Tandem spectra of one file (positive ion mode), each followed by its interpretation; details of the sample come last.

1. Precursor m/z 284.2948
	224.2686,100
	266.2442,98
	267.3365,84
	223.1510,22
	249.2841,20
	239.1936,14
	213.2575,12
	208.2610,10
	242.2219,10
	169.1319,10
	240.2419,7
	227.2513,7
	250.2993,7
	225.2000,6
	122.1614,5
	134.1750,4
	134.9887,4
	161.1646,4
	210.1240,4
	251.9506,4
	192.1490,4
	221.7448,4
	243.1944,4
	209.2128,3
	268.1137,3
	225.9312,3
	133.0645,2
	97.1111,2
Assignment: Best ion formula, uncertain: C18H38NO+. Some main peaks are unassigned, so the spectrum may be mixed. RT 27.5 min.

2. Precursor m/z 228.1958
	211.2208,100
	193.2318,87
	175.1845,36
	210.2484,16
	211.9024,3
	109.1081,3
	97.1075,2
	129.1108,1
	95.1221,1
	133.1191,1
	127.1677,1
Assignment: Best ion formula, uncertain: C13H26NO2+. Some main peaks are unassigned, so the spectrum may be mixed. RT 28.0 min.

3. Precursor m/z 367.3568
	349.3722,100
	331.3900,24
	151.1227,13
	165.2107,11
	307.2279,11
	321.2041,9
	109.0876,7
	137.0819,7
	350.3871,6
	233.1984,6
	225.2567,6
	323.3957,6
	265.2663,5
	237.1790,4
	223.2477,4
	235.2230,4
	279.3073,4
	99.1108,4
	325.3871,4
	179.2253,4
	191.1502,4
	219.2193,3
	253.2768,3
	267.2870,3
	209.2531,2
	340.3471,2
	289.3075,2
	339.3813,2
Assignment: Best ion formula, uncertain: C24H47O2+. Some main peaks are unassigned, so the spectrum may be mixed. RT 27.7 min.

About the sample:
Organism or sample type: Homo sapiens
Acquired on: LTQ Orbitrap Velos
Treatment: mock infection (control)
Method: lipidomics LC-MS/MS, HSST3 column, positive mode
Time: 12 h
Material: primary lung fibroblasts
Study: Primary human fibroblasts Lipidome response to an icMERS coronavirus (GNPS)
